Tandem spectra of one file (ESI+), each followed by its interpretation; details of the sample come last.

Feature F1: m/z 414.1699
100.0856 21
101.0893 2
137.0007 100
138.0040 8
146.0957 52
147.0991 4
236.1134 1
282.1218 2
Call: Ranked ion formulas (unconfirmed): C18H28N3O6S+ 0.14. Fragments with one fitting formula: 146.0957 C10H12N+. It comes off at 183 s.

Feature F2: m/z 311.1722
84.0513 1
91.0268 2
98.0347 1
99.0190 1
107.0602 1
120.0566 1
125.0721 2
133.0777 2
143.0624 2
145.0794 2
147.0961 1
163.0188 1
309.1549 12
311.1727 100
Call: Ranked ion formulas (unconfirmed): C14H23N4O4+ 0.09. Fragments with one fitting formula: 107.0602 C6H7N2+, 99.0190 C3H3N2O2+, 98.0347 C3H4N3O+. It comes off at 188 s.

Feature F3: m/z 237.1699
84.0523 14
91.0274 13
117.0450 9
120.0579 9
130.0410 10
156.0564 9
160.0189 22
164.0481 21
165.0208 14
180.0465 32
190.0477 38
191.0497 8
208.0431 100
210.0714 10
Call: Unassigned. It comes off at 156 s.

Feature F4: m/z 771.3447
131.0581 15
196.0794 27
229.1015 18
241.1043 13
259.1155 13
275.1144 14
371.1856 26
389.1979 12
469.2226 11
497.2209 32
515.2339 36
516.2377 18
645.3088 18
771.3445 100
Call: Unknown. It comes off at 153 s.

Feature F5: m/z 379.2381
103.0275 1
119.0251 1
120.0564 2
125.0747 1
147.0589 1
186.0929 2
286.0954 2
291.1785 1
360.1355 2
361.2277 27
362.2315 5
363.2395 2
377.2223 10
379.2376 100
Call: Ranked ion formulas (unconfirmed): C24H31N2O2+ 0.93. The first would be C24H30N2O2 as [M+H]+. Mass differences fit H2O to 361.2277. It comes off at 206 s.

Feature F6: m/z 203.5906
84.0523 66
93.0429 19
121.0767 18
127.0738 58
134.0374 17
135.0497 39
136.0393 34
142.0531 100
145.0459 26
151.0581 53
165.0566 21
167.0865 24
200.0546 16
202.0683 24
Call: Unknown. It comes off at 145 s.

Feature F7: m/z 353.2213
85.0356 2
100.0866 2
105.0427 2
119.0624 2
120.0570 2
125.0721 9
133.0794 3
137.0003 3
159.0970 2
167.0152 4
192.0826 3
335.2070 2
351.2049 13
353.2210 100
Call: Fragments with one fitting formula: 100.0866 C4H10N3+. It comes off at 194 s.

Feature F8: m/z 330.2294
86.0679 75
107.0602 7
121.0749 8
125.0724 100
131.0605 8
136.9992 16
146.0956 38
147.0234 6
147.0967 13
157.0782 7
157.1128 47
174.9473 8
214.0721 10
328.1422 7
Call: Fragments with one fitting formula: 131.0605 C8H7N2+, 107.0602 C6H7N2+. It comes off at 190 s.

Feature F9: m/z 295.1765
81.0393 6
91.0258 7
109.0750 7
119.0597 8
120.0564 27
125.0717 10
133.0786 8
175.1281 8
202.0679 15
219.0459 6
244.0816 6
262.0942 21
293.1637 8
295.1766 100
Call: Fragments with one fitting formula: 125.0717 C6H9N2O+, 119.0597 C7H7N2+. It comes off at 185 s.

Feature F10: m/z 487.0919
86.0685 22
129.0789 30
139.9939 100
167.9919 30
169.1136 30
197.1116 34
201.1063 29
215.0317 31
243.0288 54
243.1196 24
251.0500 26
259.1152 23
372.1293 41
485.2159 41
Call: Not annotated. It comes off at 157 s.

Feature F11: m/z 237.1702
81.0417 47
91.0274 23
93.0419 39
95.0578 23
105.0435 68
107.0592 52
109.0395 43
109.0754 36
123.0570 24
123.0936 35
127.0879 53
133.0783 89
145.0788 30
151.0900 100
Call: Fragments with one fitting formula: 109.0754 C6H9N2+, 109.0395 C5H5N2O+. It comes off at 196 s.

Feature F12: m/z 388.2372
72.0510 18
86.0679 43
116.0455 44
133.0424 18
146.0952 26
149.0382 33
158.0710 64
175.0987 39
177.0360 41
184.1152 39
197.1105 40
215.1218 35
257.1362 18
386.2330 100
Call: Fragments with one fitting formula: 158.0710 C9H8N3+. It comes off at 187 s.

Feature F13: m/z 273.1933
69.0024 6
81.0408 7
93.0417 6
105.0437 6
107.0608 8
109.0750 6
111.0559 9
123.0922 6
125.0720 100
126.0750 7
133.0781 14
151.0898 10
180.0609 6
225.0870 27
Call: Fragments with one fitting formula: 123.0922 C7H11N2+, 111.0559 C5H7N2O+, 107.0608 C6H7N2+. It comes off at 200 s.

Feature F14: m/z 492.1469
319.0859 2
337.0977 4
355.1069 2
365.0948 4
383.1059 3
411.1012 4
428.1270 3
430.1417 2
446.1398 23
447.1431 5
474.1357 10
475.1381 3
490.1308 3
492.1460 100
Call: Mass differences fit H2O to 474.1357, CH2O2 to 446.1398. It comes off at 138 s.

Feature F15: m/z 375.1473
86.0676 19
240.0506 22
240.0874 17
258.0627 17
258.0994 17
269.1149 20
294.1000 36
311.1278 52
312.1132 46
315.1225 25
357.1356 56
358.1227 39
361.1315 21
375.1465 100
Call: Mass differences fit H2O to 357.1356. It comes off at 159 s.

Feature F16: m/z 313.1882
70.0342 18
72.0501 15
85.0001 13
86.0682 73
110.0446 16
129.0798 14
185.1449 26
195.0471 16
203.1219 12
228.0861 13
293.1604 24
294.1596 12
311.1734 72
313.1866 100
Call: Not annotated. It comes off at 156 s.

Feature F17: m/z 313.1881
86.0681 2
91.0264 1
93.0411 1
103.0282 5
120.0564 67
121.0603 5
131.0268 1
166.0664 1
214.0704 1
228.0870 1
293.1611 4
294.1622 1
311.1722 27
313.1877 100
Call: Ranked ion formulas (unconfirmed): C14H25N4O4+ 0.50. The first would be C14H24N4O4 as [M+H]+. It comes off at 172 s.

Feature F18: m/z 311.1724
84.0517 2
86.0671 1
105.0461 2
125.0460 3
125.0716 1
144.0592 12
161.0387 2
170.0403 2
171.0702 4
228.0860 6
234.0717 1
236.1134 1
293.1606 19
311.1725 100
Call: Mass differences fit H2O to 293.1606. Fragments with one fitting formula: 125.0716 C6H9N2O+. It comes off at 167 s.

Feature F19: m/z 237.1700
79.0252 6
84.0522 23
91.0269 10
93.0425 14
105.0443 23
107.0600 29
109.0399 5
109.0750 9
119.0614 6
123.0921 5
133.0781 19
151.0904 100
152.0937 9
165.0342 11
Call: Fragments with one fitting formula: 107.0600 C6H7N2+, 105.0443 C6H5N2+. It comes off at 135 s.

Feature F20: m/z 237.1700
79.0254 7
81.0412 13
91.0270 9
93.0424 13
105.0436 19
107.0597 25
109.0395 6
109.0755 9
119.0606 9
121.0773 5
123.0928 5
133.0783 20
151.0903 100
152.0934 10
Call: Fragments with one fitting formula: 119.0606 C7H7N2+, 109.0755 C6H9N2+, 109.0395 C5H5N2O+, 107.0597 C6H7N2+. It comes off at 177 s.

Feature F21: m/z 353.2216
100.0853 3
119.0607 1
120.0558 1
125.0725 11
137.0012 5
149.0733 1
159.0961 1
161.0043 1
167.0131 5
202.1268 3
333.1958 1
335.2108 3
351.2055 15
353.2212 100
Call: Mass differences fit H2O to 335.2108. Fragments with one fitting formula: 119.0607 C7H7N2+. It comes off at 204 s.

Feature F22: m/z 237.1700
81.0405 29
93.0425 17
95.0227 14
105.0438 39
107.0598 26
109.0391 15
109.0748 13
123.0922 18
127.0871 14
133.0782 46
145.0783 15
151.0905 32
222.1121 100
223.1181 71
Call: Fragments with one fitting formula: 127.0871 C6H11N2O+, 123.0922 C7H11N2+, 109.0391 C5H5N2O+, 107.0598 C6H7N2+. It comes off at 199 s.

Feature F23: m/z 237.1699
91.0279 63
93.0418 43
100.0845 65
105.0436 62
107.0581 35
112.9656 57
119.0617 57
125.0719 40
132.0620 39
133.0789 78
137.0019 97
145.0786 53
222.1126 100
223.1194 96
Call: Unassigned. It comes off at 202 s.

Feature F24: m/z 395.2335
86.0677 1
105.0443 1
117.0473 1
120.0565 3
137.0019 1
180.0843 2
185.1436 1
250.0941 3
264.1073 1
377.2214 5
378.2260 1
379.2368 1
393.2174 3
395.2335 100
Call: Ion formula probably C24H31N2O3+. It comes off at 201 s.

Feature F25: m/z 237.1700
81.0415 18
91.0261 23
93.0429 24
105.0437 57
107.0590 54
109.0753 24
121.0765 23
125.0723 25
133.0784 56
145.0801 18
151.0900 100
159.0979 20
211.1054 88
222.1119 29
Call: Fragments with one fitting formula: 109.0753 C6H9N2+. It comes off at 179 s.

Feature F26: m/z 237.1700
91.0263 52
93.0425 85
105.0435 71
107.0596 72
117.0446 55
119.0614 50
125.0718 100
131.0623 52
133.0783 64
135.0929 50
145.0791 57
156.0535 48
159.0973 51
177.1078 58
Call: Fragments with one fitting formula: 125.0718 C6H9N2O+, 107.0596 C6H7N2+. It comes off at 169 s.

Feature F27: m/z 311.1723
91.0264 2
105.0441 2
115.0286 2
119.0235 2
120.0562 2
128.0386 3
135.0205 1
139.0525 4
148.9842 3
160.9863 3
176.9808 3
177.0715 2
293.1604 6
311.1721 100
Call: Mass differences fit H2O to 293.1604. Fragments with one fitting formula: 105.0441 C6H5N2+. It comes off at 173 s.

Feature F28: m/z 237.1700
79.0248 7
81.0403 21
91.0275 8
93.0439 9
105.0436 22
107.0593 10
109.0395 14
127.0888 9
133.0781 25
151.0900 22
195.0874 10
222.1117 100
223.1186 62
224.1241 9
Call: Fragments with one fitting formula: 109.0395 C5H5N2O+, 93.0439 C5H5N2+. It comes off at 198 s.

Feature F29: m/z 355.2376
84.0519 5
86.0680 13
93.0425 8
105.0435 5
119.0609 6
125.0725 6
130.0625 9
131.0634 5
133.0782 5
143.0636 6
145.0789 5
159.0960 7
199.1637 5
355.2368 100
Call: Unknown. It comes off at 183 s.

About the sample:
Source: Fistulina hepatica
MS platform: impact HD
Extract: methanol
Setting: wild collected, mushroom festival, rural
Material: mushroom fruiting body tissue
Data set: Mount Pisgah Mushrooms 2019 Samples
Tags: Mushrooms, Mount Pisgah
